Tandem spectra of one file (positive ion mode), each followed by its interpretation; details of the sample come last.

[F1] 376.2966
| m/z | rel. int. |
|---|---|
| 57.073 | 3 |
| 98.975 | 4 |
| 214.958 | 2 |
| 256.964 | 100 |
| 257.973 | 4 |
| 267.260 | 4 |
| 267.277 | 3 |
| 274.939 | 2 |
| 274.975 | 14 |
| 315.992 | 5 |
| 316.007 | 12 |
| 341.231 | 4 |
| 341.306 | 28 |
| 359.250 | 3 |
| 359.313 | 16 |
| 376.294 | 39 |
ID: Tentative composition C22H43KNO+. Another ion of the same compound would help confirm this. Much of the strong signal is not assigned to this ion. tR 4.5 min.

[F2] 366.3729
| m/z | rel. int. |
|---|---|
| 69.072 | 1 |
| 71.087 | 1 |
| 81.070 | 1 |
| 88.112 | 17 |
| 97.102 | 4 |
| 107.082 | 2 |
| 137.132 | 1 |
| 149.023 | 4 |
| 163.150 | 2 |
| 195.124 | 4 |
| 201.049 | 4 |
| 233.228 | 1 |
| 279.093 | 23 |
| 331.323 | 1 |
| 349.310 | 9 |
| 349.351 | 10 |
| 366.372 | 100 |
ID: Ion formula C24H48NO+; adduct and structure open. This scan alone may not settle the call. tR 5.4 min.

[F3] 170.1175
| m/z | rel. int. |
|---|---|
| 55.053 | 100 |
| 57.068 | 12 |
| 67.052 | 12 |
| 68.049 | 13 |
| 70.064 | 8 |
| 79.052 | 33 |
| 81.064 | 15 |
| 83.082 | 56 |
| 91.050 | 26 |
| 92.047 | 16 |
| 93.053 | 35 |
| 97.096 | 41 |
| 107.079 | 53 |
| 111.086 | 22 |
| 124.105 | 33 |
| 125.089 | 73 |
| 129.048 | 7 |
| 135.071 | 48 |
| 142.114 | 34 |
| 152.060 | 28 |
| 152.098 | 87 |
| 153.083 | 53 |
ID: Small ions: 70.064 C4H8N+, 55.053 C4H7+. tR 0.4 min.

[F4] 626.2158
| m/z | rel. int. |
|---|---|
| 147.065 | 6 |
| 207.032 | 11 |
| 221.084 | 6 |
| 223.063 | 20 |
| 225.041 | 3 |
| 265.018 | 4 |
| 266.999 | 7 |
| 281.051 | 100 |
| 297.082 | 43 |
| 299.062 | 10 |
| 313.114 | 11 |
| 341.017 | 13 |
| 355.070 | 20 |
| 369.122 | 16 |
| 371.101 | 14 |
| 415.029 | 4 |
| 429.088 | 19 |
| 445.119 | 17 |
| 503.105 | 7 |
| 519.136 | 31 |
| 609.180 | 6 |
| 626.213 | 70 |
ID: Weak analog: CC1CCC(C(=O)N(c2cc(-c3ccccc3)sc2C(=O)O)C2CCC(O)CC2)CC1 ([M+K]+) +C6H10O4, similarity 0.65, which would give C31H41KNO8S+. tR 6.0 min.

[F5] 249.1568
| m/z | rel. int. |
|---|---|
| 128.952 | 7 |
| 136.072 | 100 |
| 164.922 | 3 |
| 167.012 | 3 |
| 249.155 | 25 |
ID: Tentative composition C12H22N2NaO2+. tR 0.4 min.
Fragment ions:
m/z 136.072 C6H11NNaO+
m/z 249.155 C12H22N2NaO2+ precursor

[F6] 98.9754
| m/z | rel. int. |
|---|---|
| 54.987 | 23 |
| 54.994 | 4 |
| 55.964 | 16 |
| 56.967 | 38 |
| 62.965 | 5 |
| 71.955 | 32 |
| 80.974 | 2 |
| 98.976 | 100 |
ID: Reads as inorganic or metal-containing ion. tR 1.1 min.

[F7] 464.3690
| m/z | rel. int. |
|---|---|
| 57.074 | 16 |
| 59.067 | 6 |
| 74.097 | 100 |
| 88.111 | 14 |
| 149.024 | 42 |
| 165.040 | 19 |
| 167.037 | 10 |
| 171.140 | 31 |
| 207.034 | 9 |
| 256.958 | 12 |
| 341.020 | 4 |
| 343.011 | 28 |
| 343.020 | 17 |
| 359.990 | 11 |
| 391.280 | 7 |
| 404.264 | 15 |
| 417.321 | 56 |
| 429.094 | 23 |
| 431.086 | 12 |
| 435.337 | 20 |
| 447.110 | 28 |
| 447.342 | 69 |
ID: Tentative formulas, best first: C26H51NNaO4+ (48% of fragment height). Top candidate: [M+Na]+ of C26H51NO4. Under C26H51NNaO4+: fragment formulas: 447.342 C26H48NaO4+, 391.280 C22H40NaO4+, 88.111 C5H14N+, 74.097 C4H12N+. Losses from the precursor: NH3 to 447.342. tR 6.5 min.

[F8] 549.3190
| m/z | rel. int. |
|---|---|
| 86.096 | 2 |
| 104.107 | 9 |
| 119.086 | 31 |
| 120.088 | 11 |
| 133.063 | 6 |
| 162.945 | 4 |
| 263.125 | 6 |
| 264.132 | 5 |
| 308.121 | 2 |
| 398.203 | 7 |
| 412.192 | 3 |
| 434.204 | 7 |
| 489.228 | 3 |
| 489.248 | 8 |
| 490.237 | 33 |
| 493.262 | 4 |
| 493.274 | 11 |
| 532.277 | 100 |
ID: Small ions: 119.086 C9H11+, 104.107 C5H14NO+. tR 2.1 min.

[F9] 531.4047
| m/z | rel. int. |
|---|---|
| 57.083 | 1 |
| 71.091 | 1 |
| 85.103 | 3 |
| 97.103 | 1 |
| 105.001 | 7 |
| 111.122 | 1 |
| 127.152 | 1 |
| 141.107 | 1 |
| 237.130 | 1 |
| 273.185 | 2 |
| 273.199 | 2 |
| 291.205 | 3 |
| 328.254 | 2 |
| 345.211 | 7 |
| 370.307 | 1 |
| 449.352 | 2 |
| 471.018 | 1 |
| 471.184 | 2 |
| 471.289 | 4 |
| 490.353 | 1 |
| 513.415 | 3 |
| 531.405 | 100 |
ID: [M+H]+ of C30H58O5S; a weak lead is CCCCCCCCCCCCOC(=O)CCSCCC(=O)OCCCCCCC(O)CCCCC or something close to it. tR 5.5 min.

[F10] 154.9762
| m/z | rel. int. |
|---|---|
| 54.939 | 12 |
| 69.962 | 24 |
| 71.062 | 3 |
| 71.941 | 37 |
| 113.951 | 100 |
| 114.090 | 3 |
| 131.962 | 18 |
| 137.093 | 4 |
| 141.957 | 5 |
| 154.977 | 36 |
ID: Reads as inorganic or metal-containing ion. tR 1.5 min.

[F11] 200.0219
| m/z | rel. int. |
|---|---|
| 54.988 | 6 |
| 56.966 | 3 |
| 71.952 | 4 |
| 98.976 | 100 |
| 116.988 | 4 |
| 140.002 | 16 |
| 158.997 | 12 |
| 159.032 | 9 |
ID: Reads as calcium adduct ion (CaC6H10NO4+). tR 2.2 min.

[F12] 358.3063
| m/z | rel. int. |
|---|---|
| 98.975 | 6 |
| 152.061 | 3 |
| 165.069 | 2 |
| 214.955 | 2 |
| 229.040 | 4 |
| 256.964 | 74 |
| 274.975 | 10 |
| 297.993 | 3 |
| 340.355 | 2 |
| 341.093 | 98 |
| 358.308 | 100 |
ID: Ion formula C22H41NNaO+; adduct and structure open. Another ion of the same compound would help confirm this. Much of the strong signal is not assigned to this ion. tR 3.8 min.

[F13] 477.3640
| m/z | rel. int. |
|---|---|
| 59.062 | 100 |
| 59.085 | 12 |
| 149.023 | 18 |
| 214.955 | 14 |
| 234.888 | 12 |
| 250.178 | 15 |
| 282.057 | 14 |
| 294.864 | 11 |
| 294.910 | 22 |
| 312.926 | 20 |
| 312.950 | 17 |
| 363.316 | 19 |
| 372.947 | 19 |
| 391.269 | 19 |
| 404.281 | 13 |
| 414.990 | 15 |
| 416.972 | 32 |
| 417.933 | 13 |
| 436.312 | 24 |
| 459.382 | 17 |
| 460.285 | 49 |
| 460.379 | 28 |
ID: Small ions: 59.085 C4H11+, 59.062 C2H7N2+. tR 4.6 min.

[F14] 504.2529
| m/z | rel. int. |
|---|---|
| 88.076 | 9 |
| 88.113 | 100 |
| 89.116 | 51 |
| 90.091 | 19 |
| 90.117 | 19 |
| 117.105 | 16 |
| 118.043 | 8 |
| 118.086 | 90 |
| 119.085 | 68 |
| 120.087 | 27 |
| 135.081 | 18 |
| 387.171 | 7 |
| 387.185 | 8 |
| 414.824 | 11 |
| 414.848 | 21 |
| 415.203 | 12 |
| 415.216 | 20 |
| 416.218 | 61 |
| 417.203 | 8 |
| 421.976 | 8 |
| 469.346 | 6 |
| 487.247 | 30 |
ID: Small ions: 118.086 C5H12NO2+, 90.091 C4H12NO+, 88.113 C5H14N+, 88.076 C4H10NO+. tR 0.6 min.

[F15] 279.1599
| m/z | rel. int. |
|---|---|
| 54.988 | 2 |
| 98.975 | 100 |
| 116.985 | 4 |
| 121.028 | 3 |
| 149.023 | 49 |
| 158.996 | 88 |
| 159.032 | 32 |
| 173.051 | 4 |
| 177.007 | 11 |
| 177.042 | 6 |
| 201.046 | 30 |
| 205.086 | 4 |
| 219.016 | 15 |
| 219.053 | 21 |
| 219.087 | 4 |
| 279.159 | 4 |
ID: Reads as calcium adduct ion (CaC13H28O2Na+). tR 2.5 min.

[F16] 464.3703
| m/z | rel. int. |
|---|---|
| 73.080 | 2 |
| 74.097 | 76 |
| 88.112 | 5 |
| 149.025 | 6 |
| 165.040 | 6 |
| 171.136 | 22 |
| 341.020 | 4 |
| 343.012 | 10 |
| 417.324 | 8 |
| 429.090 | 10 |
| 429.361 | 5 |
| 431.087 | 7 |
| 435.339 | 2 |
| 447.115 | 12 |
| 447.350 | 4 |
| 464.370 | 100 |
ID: Tentative composition C28H50NO4+. tR 4.3 min.
Fragment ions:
m/z 74.097 C4H12N+
m/z 88.112 C5H14N+
m/z 171.136 C10H19O2+
m/z 447.350 C28H47O4+
m/z 464.370 C28H50NO4+ precursor

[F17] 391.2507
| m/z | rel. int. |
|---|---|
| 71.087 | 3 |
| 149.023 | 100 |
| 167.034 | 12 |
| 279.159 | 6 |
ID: Tentative formulas, best first: C23H35O5+ (94% of fragment height). tR 4.1 min.

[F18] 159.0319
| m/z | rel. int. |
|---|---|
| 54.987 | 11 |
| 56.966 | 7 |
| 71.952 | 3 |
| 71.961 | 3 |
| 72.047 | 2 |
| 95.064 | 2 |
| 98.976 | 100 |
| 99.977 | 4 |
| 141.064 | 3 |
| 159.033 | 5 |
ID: Reads as inorganic or metal-containing ion. tR 1.3 min.

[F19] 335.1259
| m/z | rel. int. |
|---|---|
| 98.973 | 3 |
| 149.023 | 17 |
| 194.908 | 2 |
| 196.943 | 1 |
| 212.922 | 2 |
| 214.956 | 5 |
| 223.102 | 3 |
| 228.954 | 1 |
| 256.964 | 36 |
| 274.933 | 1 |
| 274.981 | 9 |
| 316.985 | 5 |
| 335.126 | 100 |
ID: Tentative composition C19H20NaO4+. tR 4.5 min.

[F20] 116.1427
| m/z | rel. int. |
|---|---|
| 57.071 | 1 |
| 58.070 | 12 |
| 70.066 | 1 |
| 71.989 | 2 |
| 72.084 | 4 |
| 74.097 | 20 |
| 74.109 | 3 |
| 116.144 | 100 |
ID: Losses from the precursor: C3H6 to 74.097. Small ions: 74.097 C4H12N+. tR 0.9 min.

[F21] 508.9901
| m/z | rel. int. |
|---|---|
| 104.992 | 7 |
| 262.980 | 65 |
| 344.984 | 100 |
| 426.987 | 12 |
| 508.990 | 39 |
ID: Reads as inorganic or metal-containing ion. tR 0.4 min.

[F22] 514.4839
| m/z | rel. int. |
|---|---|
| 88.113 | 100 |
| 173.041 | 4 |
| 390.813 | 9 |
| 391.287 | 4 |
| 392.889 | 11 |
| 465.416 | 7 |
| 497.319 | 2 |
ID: Tentative formulas, best first: C31H64NO4+ (51% of fragment height). Small ions: 88.113 C5H14N+. tR 5.7 min.

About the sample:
Study design: Lipidomics of retinal exudates in Coats disease, comparing subretinal fluid and cyst/blood-derived material with plasma from patients and a control. Pooled plasma, lipid standards and experiment pools serve as quality and reference samples.
Sample: method: positive mode; material: lipid standards; run type: standard
Data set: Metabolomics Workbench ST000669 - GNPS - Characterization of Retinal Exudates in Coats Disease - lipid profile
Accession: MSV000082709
